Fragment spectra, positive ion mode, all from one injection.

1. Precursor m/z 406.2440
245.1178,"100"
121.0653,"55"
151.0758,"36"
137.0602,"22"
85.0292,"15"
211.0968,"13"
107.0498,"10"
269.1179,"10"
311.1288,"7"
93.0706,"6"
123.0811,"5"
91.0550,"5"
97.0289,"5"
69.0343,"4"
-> Candidate ion formulas, none certain: C19H36NO8+ 0.37. Low-mass fragments fit 123.0811 C8H11O+, 121.0653 C8H9O+, 107.0498 C7H7O+, 93.0706 C7H9+, 85.0292 C4H5O2+. Observed at 12.8 min.

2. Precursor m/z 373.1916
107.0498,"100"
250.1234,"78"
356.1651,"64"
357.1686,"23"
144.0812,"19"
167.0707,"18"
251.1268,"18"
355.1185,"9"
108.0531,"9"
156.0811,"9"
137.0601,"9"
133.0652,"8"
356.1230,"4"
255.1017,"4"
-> Candidate ion formulas, none certain: C16H29N4O4S+ 0.15. Losses from the precursor: NH3 to 356.1651. Low-mass fragments fit 156.0811 C11H10N+, 144.0812 C10H10N+, 133.0652 C9H9O+, 107.0498 C7H7O+. Observed at 12.7 min.

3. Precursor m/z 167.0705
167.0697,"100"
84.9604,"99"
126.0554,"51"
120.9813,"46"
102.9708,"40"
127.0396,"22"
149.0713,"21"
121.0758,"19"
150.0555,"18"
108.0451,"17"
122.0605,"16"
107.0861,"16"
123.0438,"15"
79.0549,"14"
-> Best ion formula, uncertain: C9H11O3+. Much of the strong signal is not assigned to this ion. Observed at 12.8 min.

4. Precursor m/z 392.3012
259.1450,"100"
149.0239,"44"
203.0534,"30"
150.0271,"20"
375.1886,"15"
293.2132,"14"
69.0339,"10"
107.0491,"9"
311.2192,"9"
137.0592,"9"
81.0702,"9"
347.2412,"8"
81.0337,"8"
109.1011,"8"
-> Low-mass fragments fit 81.0702 C6H9+, 81.0337 C5H5O+, 69.0339 C4H5O+. Observed at 12.7 min.

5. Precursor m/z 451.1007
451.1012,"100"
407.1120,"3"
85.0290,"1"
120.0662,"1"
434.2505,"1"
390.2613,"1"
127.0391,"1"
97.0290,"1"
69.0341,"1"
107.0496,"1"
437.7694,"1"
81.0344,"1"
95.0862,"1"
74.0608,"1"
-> Best ion formula, uncertain: C22H20NaO9+. A better scan would help confirm this. Estimated probability 0.71. Observed at 12.8 min.
Fragment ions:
69.0341 = C4H5O+
81.0344 = C5H5O+
85.0290 = C4H5O2+
95.0862 = C7H11+
97.0290 = C5H5O2+
107.0496 = C7H7O+
127.0391 = C6H7O3+
407.1120 = C21H20NaO7+ (loss of CO2)
451.1012 = precursor

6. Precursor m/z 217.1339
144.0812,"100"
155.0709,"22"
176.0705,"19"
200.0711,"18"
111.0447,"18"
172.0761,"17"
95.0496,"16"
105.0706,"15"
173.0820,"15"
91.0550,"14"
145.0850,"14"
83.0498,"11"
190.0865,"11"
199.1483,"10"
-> [M+H]+ of C13H16N2O; probably C3:0 Tryptamine, CCC(=O)NCCc1c[nH]c2ccccc12 or a near isomer. Likely class: Indoles and derivatives. Estimated probability 0.75. Observed at 12.8 min.
Fragment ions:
83.0498 = C5H7O+
91.0550 = C7H7+
95.0496 = C6H7O+
105.0706 = C8H9+
144.0812 = C10H10N+ (loss of C3H7NO)
172.0761 = C11H10NO+ (loss of C2H7N)
Candidates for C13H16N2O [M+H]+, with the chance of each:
C3:0 Tryptamine, CCC(=O)NCCc1c[nH]c2ccccc12 (0.26)
none of these (0.74)

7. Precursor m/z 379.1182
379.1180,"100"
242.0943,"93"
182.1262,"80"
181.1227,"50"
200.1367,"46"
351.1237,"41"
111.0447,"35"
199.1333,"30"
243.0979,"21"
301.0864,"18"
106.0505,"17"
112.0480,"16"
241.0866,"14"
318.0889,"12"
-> Best ion formula, uncertain: C22H19O6+. Observed at 12.8 min.

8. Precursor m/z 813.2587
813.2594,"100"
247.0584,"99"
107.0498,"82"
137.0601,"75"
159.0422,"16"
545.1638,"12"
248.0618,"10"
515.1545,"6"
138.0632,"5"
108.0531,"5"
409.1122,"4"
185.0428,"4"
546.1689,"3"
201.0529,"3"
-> Likely formula C38H46O18 ([M+Na]+, ion C38H46NaO18+). Estimated probability 0.90. Observed at 12.7 min.
Fragment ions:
107.0498 = C7H7O+
137.0601 = C8H9O2+
159.0422 = C8H8NaO2+
185.0428 = C6H10NaO5+
247.0584 = C11H12NaO5+
409.1122 = C17H22NaO10+
515.1545 = C24H28NaO11+
813.2594 = precursor

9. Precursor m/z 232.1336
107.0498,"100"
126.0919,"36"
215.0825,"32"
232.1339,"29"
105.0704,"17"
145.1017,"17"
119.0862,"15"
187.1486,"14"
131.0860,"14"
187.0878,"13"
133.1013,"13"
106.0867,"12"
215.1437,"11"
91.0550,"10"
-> Likely formula C14H17NO2 ([M+H]+, ion C14H18NO2+). Estimated probability 0.82. Observed at 12.7 min.
Fragment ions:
91.0550 = C7H7+
105.0704 = C8H9+
106.0867 = C4H12NO2+
107.0498 = C7H7O+
119.0862 = C9H11+
126.0919 = C7H12NO+
131.0860 = C10H11+
133.1013 = C10H13+ (loss of C4H5NO2)
145.1017 = C11H13+ (loss of C3H5NO2)
232.1339 = precursor

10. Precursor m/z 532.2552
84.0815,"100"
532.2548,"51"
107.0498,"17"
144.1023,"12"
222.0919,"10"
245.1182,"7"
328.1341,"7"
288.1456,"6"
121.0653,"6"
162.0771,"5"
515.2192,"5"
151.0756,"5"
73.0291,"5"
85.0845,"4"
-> Low-mass fragments fit 162.0771 C6H12NO4+, 144.1023 C7H14NO2+, 121.0653 C8H9O+, 107.0498 C7H7O+, 84.0815 C5H10N+. Often a marker: 84.0815 (lysine or pipecolate immonium); isomers are possible. Observed at 12.7 min.

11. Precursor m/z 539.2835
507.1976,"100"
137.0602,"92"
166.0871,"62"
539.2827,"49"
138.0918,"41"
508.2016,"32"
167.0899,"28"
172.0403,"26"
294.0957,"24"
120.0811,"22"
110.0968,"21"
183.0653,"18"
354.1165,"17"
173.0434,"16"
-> Low-mass fragments fit 166.0871 C9H12NO2+, 138.0918 C8H12NO+, 137.0602 C8H9O2+, 120.0811 C8H10N+, 110.0968 C7H12N+. Often a marker: 120.0811 (phenylalanine immonium); isomers are possible. Observed at 12.7 min.

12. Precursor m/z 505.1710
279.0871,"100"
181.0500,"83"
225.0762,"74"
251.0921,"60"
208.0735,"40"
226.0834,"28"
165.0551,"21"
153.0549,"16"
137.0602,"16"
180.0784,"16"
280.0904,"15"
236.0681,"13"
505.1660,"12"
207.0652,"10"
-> Best ion formula, uncertain: C25H29O11+. Estimated probability 0.82. Observed at 12.7 min.
Fragment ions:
137.0602 = C8H9O2+
153.0549 = C8H9O3+
165.0551 = C9H9O3+
180.0784 = C10H12O3+•
181.0500 = C9H9O4+
207.0652 = C11H11O4+
208.0735 = C11H12O4+•
225.0762 = C11H13O5+
236.0681 = C12H12O5+•
251.0921 = C13H15O5+
279.0871 = C14H15O6+

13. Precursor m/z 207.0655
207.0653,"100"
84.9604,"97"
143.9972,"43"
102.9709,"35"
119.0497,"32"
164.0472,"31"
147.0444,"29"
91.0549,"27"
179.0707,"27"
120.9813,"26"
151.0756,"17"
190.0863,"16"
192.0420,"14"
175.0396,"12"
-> Composition C11H11O4+; not identified further. Estimated probability 0.99. Observed at 12.8 min.
Fragment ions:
91.0549 = C7H7+
119.0497 = C8H7O+ (loss of C3H4O3)
147.0444 = C9H7O2+ (loss of C2H4O2)
151.0756 = C9H11O2+ (loss of C2O2)
164.0472 = C9H8O3+•
175.0396 = C10H7O3+ (loss of CH4O)
179.0707 = C10H11O3+ (loss of CO)
192.0420 = C10H8O4+•
207.0653 = precursor

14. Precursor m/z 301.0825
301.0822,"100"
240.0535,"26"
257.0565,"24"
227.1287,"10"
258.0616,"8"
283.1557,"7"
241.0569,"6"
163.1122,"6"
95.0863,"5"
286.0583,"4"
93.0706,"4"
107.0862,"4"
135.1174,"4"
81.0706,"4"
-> Likely formula C15H12N2O5 ([M+H]+, ion C15H13N2O5+). Observed at 12.7 min.

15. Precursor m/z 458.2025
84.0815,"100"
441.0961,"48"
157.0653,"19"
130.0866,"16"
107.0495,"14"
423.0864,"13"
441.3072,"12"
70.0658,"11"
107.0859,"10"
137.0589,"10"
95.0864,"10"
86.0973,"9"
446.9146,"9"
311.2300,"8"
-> Low-mass fragments fit 157.0653 C11H9O+, 130.0866 C6H12NO2+, 107.0859 C8H11+, 107.0495 C7H7O+, 95.0864 C7H11+, 86.0973 C5H12N+, 84.0815 C5H10N+, 70.0658 C4H8N+. Often a marker: 84.0815 (lysine or pipecolate immonium); isomers are possible. Observed at 12.8 min.

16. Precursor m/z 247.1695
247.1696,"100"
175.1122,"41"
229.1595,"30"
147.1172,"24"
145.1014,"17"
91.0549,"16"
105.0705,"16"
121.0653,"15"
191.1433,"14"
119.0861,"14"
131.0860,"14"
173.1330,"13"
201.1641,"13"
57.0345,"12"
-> Likely formula C16H22O2 ([M+H]+, ion C16H23O2+). Estimated probability 0.75. Observed at 12.8 min.
Fragment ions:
57.0345 = C3H5O+
91.0549 = C7H7+
105.0705 = C8H9+
119.0861 = C9H11+
121.0653 = C8H9O+
131.0860 = C10H11+
145.1014 = C11H13+
147.1172 = C11H15+
173.1330 = C13H17+ (loss of C3H6O2)
175.1122 = C12H15O+ (loss of C4H8O)
191.1433 = C13H19O+ (loss of C3H4O)
201.1641 = C15H21+ (loss of CH2O2)
229.1595 = C16H21O+ (loss of H2O)
247.1696 = precursor

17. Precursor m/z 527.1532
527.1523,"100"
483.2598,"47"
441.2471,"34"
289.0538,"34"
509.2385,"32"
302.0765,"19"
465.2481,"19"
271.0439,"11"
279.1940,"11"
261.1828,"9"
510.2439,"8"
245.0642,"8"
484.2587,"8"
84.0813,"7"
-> Low-mass fragments fit 84.0813 C5H10N+. Observed at 12.7 min.

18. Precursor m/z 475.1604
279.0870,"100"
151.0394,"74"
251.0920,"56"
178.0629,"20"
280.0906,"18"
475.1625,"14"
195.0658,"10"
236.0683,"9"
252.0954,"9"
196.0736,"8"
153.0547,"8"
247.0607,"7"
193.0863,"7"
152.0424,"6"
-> Best ion formula, uncertain: C24H27O10+. Estimated probability 0.82. Observed at 12.8 min.
Fragment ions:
151.0394 = C8H7O3+
153.0547 = C8H9O3+
178.0629 = C10H10O3+•
193.0863 = C11H13O3+
195.0658 = C10H11O4+
247.0607 = C13H11O5+
251.0920 = C13H15O5+
279.0870 = C14H15O6+
475.1625 = precursor

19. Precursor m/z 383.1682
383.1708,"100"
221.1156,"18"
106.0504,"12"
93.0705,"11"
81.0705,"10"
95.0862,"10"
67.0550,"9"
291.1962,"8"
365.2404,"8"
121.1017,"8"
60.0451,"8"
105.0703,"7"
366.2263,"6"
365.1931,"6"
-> Likely formula C17H28O8 ([M+Na]+, ion C17H28NaO8+). A better scan would help confirm this. Estimated probability 0.92. Observed at 12.8 min.
Fragment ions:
67.0550 = C5H7+
81.0705 = C6H9+
93.0705 = C7H9+
95.0862 = C7H11+
105.0703 = C8H9+
121.1017 = C9H13+
221.1156 = C11H18NaO3+
383.1708 = precursor

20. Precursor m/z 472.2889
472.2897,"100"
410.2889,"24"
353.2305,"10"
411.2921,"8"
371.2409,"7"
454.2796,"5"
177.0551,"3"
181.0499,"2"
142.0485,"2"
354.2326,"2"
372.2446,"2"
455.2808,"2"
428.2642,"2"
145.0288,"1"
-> Likely formula C22H43NO8 ([M+Na]+, ion C22H43NNaO8+). Estimated probability 0.84. Observed at 12.7 min.
Fragment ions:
142.0485 = C4H9NNaO3+
145.0288 = C9H5O2+
177.0551 = C10H9O3+
181.0499 = C9H9O4+
353.2305 = C18H34NaO5+
410.2889 = C21H41NNaO5+ (loss of CH2O3)
428.2642 = C20H39NNaO7+ (loss of C2H4O)
454.2796 = C22H41NNaO7+ (loss of H2O)
472.2897 = precursor

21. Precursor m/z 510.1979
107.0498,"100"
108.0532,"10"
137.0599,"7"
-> Best ion formula, uncertain: C24H32NO11+. Estimated probability 0.61. Observed at 12.7 min.
Fragment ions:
107.0498 = C7H7O+
137.0599 = C8H9O2+

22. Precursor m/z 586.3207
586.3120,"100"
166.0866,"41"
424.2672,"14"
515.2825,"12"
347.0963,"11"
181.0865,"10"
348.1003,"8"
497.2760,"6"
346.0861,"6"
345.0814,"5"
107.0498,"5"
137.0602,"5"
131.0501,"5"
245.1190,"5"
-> Low-mass fragments fit 107.0498 C7H7O+. Observed at 12.7 min.

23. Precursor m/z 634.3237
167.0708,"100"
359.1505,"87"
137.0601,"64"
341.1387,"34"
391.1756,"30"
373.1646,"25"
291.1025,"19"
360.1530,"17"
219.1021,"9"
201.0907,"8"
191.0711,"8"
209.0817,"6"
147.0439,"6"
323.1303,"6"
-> No confident match or formula. Observed at 12.7 min.

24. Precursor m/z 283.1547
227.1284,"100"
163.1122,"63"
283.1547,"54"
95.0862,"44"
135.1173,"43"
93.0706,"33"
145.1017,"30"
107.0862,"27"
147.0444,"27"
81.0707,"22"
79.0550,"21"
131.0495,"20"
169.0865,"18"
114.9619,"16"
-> Likely formula C15H22O5 ([M+H]+, ion C15H23O5+). Estimated probability 0.79. Observed at 12.7 min.
Fragment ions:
79.0550 = C6H7+
81.0707 = C6H9+
93.0706 = C7H9+
95.0862 = C7H11+
107.0862 = C8H11+
131.0495 = C9H7O+
135.1173 = C10H15+
145.1017 = C11H13+
147.0444 = C9H7O2+
163.1122 = C11H15O+
169.0865 = C9H13O3+
227.1284 = C12H19O4+ (loss of C3H4O)
283.1547 = precursor

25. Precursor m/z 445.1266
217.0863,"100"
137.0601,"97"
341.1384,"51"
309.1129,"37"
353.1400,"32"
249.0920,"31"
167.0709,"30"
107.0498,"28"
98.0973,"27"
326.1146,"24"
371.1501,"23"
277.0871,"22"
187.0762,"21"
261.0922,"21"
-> Low-mass fragments fit 107.0498 C7H7O+, 98.0973 C6H12N+. Observed at 12.7 min.

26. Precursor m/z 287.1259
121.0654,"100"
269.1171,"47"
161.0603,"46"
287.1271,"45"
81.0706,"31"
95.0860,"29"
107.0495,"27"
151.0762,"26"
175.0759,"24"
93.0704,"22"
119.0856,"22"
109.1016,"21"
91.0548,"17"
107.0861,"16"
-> Likely formula C15H20O4 ([M+Na]+, ion C15H20NaO4+). Estimated probability 0.86. Observed at 12.7 min.
Fragment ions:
81.0706 = C6H9+
91.0548 = C7H7+
93.0704 = C7H9+
95.0860 = C7H11+
107.0495 = C7H7O+
107.0861 = C8H11+
109.1016 = C8H13+
119.0856 = C9H11+
121.0654 = C8H9O+
151.0762 = C9H11O2+
161.0603 = C10H9O2+
175.0759 = C11H11O2+
269.1171 = C15H18NaO3+ (loss of H2O)
287.1271 = precursor

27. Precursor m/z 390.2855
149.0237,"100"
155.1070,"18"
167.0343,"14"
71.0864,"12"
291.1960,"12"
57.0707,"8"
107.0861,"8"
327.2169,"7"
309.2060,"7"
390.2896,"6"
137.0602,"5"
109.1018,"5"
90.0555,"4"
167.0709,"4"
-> Best ion formula, uncertain: C20H40NO6+. This spectrum alone may not be enough to confirm it. Estimated probability 0.75. Observed at 12.8 min.
Fragment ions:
57.0707 = C4H9+
71.0864 = C5H11+
107.0861 = C8H11+
109.1018 = C8H13+
137.0602 = C8H9O2+
149.0237 = C8H5O3+
155.1070 = C9H15O2+
167.0343 = C8H7O4+
291.1960 = C18H27O3+ (loss of C2H13NO3)
390.2896 = precursor

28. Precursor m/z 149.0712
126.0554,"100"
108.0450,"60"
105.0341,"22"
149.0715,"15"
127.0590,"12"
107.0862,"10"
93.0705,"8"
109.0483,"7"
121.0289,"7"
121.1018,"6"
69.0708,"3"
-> Best ion formula, uncertain: C8H9N2O+. Observed at 12.7 min.

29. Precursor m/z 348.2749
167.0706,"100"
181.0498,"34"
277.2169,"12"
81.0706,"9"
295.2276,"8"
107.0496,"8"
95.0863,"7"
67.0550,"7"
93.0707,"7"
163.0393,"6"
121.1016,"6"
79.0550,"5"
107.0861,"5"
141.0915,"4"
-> Likely formula C18H34O5 ([M+NH4]+, ion C18H38NO5+). Estimated probability 0.73. Observed at 12.8 min.
Fragment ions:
67.0550 = C5H7+
79.0550 = C6H7+
81.0706 = C6H9+
93.0707 = C7H9+
95.0863 = C7H11+
107.0496 = C7H7O+
107.0861 = C8H11+
121.1016 = C9H13+
141.0915 = C8H13O2+
167.0706 = C9H11O3+
277.2169 = C18H29O2+ (loss of H9NO3)
295.2276 = C18H31O3+ (loss of 2 H2O + NH3)

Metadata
Organism or sample type: Cyrtopodium glutiniferum
Acquired on: Q Exactive Plus
Preparation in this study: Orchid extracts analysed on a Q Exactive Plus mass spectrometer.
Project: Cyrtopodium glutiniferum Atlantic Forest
